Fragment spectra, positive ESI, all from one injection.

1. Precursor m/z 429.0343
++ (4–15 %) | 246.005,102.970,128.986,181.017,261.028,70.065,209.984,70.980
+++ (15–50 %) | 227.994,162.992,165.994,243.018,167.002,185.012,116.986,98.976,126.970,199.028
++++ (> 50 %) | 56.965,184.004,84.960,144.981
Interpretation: Likely metal adduct ion. This scan alone may not settle the call. Energy setting: 80.

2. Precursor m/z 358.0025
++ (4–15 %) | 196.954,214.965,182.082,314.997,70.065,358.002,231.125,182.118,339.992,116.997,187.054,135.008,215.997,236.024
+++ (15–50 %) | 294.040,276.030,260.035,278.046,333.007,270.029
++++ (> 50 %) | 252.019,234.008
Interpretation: Likely metal adduct ion. Energy setting: 30.

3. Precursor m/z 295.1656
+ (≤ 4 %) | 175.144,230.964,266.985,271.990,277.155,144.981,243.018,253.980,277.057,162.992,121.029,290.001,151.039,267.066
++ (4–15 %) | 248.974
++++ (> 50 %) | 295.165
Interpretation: C15H23N2O4+; most likely C15H22N2O4 as [M+H]+. No structure assigned. Energy setting: 15.

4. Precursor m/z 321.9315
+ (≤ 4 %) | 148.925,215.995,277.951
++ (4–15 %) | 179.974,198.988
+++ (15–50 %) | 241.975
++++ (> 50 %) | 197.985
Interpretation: Likely inorganic or metal-containing ion. Energy setting: 20.

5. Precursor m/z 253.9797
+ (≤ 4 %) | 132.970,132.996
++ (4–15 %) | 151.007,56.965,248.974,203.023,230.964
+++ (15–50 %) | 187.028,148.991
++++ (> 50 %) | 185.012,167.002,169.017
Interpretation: Likely metal adduct ion. Energy setting: 40.

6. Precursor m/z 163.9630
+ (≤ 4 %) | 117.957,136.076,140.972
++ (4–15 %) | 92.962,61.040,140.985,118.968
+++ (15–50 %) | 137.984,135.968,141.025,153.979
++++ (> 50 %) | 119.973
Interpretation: Losses from the precursor: CO to 135.968, CO2 to 119.973. Formula: undetermined. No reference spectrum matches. Energy setting: 20.

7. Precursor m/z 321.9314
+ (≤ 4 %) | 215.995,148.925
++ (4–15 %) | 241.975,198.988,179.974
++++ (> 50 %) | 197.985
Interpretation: Likely inorganic or metal-containing ion. Energy setting: 25.

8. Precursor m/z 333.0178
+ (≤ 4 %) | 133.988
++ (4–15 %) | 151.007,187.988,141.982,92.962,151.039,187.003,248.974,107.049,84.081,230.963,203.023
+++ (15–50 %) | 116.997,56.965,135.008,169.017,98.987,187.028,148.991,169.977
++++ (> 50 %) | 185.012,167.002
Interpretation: Reads as calcium adduct ion (CaC8H13N4O6S+). Energy setting: 60.

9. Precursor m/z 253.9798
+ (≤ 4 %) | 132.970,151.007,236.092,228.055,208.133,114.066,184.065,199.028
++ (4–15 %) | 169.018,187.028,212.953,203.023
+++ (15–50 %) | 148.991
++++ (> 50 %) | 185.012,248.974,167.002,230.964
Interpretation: Likely metal adduct ion. Energy setting: 25.

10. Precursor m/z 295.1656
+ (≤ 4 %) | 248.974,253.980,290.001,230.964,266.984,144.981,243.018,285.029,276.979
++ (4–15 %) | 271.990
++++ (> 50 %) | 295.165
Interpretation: Composition C15H23N2O4+; not identified further. This scan alone may not settle the call. Energy setting: 10.

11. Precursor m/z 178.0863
+ (≤ 4 %) | 169.081,160.076 [C10H10NO+ (H2O lost)],122.097 [C8H12N+ (C2O2 lost)],134.984,149.084 [C9H11NO+•]
++++ (> 50 %) | 178.086 [C10H12NO2+ precursor]
Interpretation: C10H12NO2+; most likely C10H11NO2 as [M+H]+. No structure assigned. Energy setting: 10.
Ranked candidates for C10H11NO2 [M+H]+: 5-Hydroxytryptophol, OCCc1c[nH]c2ccc(O)cc12, p=0.26; 7-hydroxy-6-methyl-2,3-dihydroindolizine-5-carbaldehyde, CC1=C(C=O)N2CCC=C2C=C1O, p=0.10; 2-(3,4-dihydro-2H-pyrano[2,3-c]pyridin-6-yl)acetaldehyde, O=CCc1cc2c(cn1)OCCC2, p=0.03; something else, p=0.61

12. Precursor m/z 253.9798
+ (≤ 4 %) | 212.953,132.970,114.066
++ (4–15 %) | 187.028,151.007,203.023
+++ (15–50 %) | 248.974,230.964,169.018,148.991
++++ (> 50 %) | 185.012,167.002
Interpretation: Likely metal adduct ion. Energy setting: 30.

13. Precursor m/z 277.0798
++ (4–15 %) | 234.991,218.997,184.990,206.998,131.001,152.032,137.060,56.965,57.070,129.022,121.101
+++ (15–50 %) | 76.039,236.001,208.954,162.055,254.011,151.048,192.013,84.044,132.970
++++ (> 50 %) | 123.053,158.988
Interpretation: C11H14N2NaO5+; most likely C11H14N2O5 as [M+Na]+. No structure assigned. Much of the strong signal is not assigned to this ion. Energy setting: 40.

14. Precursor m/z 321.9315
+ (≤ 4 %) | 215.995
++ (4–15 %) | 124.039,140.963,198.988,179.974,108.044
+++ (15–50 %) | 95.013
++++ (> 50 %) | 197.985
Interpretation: Likely inorganic or metal-containing ion. Energy setting: 50.

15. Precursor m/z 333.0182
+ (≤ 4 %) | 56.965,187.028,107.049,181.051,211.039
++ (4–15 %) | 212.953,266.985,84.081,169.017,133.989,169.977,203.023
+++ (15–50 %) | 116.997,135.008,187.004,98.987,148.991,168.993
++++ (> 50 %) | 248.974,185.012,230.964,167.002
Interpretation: Reads as calcium adduct ion (CaC8H13N4O6S+). Energy setting: 40.

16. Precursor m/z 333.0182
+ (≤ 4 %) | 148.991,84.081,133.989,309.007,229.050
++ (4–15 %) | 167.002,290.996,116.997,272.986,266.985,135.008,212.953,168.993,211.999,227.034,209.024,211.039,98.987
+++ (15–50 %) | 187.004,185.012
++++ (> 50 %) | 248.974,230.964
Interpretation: Reads as calcium adduct ion (CaC8H13N4O6S+). Energy setting: 30.

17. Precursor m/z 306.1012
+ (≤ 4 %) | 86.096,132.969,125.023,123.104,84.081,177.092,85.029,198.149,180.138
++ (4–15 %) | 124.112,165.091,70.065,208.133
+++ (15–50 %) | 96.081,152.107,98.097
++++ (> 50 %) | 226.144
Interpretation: Losses from the precursor: SO3 to 226.144. Tentative formulas, best first: C12H20NO6S+ 0.79. If right, neutral C12H19NO6S, [M+H]+. Under C12H20NO6S+: peaks explained: 226.144 C12H20NO3+, 208.133 C12H18NO2+, 165.091 C10H13O2+, 152.107 C9H14NO+, 124.112 C8H14N+, 98.097 C6H12N+, 96.081 C6H10N+, 70.065 C4H8N+. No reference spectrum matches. Energy setting: 40.

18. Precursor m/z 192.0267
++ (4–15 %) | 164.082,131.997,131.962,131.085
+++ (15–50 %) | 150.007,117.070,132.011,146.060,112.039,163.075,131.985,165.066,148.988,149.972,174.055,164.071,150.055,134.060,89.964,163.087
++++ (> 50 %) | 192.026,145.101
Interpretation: By mass alone: 112.039 C5H6NO2+. Formula: undetermined. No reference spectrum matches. Energy setting: 20.

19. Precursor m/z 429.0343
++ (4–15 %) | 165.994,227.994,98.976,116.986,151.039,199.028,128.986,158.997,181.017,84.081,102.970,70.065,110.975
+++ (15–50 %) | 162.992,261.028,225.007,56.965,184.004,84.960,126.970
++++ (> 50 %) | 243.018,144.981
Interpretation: Likely metal adduct ion. Energy setting: 60.

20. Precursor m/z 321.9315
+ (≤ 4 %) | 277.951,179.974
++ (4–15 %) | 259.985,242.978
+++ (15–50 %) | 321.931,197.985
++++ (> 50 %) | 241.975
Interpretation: Likely inorganic or metal-containing ion. Energy setting: 10.

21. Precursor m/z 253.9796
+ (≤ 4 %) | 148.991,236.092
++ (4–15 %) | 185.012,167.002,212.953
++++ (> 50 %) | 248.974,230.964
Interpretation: Likely inorganic or metal-containing ion. Energy setting: 15.

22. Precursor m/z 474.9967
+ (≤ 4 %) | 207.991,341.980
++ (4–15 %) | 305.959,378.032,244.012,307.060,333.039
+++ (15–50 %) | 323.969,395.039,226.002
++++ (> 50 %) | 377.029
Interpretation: Losses from the precursor: SO3 to 395.039. Tentative formulas, best first: C12H15N2O14S2+ 0.18. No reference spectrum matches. Energy setting: 20.

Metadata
Source given for the study: Homo sapiens
Title: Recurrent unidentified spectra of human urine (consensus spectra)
